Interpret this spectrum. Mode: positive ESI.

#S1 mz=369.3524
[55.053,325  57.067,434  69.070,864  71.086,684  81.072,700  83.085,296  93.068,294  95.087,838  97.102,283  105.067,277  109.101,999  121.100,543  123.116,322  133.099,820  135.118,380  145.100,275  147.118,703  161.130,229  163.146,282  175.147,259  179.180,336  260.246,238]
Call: The ion is C27H45+. RT 3.2 min.

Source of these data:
Species: Mus musculus
Study design: Stool and cecal contents from mice were compared across groups: germ free controls, mice humanized with microbiota from an alcoholic cirrhosis donor, and those also treated with Lactobacillus rhamnosus GG. The study asks how alcohol-associated microbiota and LGG affect gut metabolism.
This injection: method: Q-TOF positive mode, MS/MS, CSH column
Title: Metabolomics Workbench ST000321 - GNPS - Effects of LGG on current drinkers gut metabolism
MassIVE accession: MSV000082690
